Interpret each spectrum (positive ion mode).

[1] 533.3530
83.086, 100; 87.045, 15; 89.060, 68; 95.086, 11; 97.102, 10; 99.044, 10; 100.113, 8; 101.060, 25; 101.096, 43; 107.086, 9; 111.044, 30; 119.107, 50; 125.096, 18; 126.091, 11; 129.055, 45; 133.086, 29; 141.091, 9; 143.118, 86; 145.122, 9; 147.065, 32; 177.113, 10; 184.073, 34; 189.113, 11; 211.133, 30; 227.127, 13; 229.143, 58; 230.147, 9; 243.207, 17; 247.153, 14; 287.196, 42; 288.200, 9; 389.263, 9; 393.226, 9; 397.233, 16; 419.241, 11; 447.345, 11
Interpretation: By mass alone: 143.118 C7H15N2O+, 89.060 C4H9O2+, 83.086 C6H11+. Commonly read as 89.060 (polyethylene glycol unit), though other structures fit. Retention time: 262 s.

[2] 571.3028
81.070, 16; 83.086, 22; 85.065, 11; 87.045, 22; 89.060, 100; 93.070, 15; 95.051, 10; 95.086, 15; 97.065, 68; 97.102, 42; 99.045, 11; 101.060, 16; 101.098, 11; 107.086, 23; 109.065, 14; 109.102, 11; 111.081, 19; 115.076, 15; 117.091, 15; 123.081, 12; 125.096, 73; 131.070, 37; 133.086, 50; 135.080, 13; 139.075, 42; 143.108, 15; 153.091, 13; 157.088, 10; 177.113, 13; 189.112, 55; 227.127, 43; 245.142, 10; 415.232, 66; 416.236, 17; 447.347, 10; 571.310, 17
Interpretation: Ranked ion formulas (unconfirmed): C29H48O9P+ 0.26. By mass alone: 125.096 C8H13O+, 97.065 C6H9O+, 89.060 C4H9O2+. Commonly read as 89.060 (polyethylene glycol unit), though other structures fit. Retention time: 263 s.

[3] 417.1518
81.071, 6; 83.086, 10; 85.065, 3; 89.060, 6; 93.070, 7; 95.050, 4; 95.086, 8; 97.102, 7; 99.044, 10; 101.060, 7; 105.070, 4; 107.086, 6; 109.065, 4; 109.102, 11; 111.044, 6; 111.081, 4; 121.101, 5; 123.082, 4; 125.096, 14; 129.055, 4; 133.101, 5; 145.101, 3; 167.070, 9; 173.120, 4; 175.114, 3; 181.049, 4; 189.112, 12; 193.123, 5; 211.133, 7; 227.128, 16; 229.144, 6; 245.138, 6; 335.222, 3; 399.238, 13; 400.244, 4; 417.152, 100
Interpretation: Likely formula C20H26O8 ([M+Na]+, ion C20H26NaO8+). This ion alone may not settle the call. Retention time: 263 s.

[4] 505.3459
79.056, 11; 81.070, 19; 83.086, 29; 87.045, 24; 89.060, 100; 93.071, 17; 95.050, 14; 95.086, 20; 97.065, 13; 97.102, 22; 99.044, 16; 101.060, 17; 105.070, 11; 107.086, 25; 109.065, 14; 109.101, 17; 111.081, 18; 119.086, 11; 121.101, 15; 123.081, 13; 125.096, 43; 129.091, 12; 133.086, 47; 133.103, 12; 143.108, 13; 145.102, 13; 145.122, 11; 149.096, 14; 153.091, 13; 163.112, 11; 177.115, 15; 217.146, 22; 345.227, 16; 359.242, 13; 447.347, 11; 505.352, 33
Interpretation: Fragments: 125.096 C8H13O+, 107.086 C8H11+, 83.086 C6H11+. [M+H]+ of C29H48N2O3S; a weak lead is Saridegib, CC1=C2CC3C(CCC4CC(NS(C)(=O)=O)CCC43C)C2CCC2(C1)OC1CC(C)CNC1C2C or something close to it. Retention time: 264 s.
Possible structures for C29H48N2O3S [M+H]+ (probability): Saridegib, CC1=C2CC3C(CCC4CC(NS(C)(=O)=O)CCC43C)C2CCC2(C1)OC1CC(C)CNC1C2C: 34%; something else: 66%

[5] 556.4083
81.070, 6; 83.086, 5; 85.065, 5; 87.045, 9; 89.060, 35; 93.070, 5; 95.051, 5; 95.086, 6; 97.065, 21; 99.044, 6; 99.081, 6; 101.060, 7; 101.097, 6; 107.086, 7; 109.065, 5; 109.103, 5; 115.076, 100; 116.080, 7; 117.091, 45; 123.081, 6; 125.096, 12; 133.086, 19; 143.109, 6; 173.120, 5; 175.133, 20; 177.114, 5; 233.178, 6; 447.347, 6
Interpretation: By mass alone: 117.091 C6H13O2+, 115.076 C6H11O2+, 89.060 C4H9O2+. Commonly read as 89.060 (polyethylene glycol unit), though other structures fit. Retention time: 264 s.

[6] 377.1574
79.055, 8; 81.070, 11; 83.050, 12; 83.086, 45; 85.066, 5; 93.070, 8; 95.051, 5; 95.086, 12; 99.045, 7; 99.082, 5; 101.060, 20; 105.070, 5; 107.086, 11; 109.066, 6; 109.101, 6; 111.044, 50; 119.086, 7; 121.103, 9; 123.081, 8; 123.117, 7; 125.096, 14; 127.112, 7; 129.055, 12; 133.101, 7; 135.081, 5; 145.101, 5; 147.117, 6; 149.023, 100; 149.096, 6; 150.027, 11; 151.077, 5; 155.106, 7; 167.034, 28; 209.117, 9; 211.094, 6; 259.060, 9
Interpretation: Tentative composition C20H25O7+. This ion alone may not settle the call. Retention time: 264 s.

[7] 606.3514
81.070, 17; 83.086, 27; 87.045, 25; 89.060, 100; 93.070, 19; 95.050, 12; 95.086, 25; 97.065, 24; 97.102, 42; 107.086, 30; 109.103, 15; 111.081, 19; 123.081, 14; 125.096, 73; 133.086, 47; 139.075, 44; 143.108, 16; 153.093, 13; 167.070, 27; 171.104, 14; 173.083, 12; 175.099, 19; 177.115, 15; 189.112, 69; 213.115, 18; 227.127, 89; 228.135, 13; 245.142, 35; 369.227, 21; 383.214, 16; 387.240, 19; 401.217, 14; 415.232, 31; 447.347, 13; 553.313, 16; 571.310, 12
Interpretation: Ranked ion formulas (unconfirmed): C28H53N3O9P+ 0.33. By mass alone: 125.096 C8H13O+, 97.102 C7H13+, 89.060 C4H9O2+. Commonly read as 89.060 (polyethylene glycol unit), though other structures fit. Retention time: 265 s.

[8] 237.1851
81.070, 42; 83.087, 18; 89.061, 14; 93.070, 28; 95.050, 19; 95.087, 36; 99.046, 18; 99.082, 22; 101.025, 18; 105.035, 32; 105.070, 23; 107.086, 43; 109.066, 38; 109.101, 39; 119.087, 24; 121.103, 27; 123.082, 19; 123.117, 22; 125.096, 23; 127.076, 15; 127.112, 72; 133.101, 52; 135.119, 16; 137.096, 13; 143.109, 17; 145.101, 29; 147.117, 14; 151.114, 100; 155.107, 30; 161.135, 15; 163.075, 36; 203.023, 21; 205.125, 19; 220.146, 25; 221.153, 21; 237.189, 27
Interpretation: Likely formula C15H24O2 ([M+H]+, ion C15H25O2+). Retention time: 265 s.

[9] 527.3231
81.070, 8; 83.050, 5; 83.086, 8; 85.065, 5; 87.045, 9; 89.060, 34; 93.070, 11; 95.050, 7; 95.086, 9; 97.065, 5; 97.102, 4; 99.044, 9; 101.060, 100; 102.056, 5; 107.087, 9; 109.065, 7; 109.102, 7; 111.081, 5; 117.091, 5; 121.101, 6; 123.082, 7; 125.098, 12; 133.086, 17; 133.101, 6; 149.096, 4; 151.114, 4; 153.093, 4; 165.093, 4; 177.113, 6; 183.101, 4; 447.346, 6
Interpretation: Ranked ion formulas (unconfirmed): C28H47O9+ 0.14. By mass alone: 101.060 C5H9O2+, 93.070 C7H9+, 89.060 C4H9O2+. Commonly read as 89.060 (polyethylene glycol unit), though other structures fit. Retention time: 265 s.

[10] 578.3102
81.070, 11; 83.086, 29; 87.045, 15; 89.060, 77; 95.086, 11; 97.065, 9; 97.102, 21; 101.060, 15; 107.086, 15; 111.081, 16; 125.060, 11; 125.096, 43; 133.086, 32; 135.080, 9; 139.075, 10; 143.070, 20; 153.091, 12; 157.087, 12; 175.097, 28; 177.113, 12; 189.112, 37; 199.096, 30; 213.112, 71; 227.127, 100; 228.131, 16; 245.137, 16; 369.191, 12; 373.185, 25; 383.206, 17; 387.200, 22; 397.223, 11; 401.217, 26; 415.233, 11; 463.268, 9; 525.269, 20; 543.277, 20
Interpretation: By mass alone: 125.096 C8H13O+, 89.060 C4H9O2+, 83.086 C6H11+. Commonly read as 89.060 (polyethylene glycol unit), though other structures fit. Retention time: 265 s.

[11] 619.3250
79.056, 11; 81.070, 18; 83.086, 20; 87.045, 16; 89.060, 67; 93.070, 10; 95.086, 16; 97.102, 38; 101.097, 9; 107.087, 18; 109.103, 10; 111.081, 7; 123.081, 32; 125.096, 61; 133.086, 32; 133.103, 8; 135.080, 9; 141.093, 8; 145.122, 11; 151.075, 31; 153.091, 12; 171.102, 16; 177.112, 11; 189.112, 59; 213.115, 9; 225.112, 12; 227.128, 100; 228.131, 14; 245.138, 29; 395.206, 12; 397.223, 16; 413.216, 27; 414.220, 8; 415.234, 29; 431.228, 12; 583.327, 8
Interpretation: Ranked ion formulas (unconfirmed): C37H47O8+ 0.55. If right, neutral C37H46O8, [M+H]+. By mass alone: 125.096 C8H13O+, 97.102 C7H13+, 89.060 C4H9O2+. Commonly read as 89.060 (polyethylene glycol unit), though other structures fit. Retention time: 267 s.

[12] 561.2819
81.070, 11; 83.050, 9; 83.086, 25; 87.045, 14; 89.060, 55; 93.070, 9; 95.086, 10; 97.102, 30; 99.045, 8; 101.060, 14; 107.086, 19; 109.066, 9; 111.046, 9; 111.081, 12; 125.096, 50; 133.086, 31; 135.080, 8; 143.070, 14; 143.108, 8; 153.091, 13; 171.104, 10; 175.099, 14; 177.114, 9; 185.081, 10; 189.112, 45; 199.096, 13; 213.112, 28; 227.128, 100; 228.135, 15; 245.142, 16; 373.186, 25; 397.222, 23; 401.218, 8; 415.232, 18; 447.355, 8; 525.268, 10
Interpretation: Tentative composition C27H41N6O5S+. The call may need more than this one scan. Retention time: 267 s.

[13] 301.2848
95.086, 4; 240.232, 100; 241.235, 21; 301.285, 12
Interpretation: Peaks explained: 240.232 C15H30NO+, 95.086 C7H11+. [M+H]+ of C17H36N2O2; probably lauramidopropyl dimethylamine oxide, CCCCCCCCCCCC(=O)NCCC[N+](C)(C)[O-] or a near isomer. Class: Fatty Acyls. Retention time: 267 s.
Possible structures for C17H36N2O2 [M+H]+ (probability): lauramidopropyl dimethylamine oxide, CCCCCCCCCCCC(=O)NCCC[N+](C)(C)[O-]: 76%; something else: 24%

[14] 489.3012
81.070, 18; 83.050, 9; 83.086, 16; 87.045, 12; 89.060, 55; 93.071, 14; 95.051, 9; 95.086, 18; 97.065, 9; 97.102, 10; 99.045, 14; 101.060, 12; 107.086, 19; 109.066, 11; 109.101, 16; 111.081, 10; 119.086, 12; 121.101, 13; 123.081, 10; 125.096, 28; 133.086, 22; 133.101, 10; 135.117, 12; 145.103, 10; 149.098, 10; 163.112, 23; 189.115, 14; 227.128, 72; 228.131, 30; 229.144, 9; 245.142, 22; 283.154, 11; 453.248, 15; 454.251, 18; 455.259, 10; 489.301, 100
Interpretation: By mass alone: 163.112 C11H15O+, 125.096 C8H13O+, 89.060 C4H9O2+. Commonly read as 89.060 (polyethylene glycol unit), though other structures fit. Retention time: 268 s.

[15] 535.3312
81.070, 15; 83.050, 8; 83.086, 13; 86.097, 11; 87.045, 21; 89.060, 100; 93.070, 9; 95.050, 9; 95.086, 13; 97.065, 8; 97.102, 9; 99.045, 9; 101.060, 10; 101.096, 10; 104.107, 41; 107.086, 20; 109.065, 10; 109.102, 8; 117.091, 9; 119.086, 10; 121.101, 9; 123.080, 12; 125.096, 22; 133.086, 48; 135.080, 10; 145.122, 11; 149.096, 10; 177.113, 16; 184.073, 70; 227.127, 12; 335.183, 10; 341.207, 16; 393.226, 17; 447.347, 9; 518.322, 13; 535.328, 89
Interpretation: By mass alone: 125.096 C8H13O+, 104.107 C5H14NO+, 89.060 C4H9O2+. Commonly read as 104.107 (choline), 89.060 (polyethylene glycol unit), though other structures fit. Retention time: 268 s.

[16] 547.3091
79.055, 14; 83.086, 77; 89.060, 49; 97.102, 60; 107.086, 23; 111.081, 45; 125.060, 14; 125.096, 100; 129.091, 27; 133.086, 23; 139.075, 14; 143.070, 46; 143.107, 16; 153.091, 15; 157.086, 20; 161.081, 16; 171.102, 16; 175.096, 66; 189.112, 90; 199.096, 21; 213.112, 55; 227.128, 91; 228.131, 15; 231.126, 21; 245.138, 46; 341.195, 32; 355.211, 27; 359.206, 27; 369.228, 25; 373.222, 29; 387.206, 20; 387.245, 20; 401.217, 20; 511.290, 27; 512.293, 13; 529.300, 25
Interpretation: Tentative composition C27H47O11+. Retention time: 268 s.

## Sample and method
Source: Homo sapiens
Instrument: Q Exactive
Study design: The design compares surface locations and body sites by untargeted metabolomics.
Preparation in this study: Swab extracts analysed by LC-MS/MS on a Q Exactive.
Material: skin swab
Area: right
Study: MS Human habitat Group 3
Tags: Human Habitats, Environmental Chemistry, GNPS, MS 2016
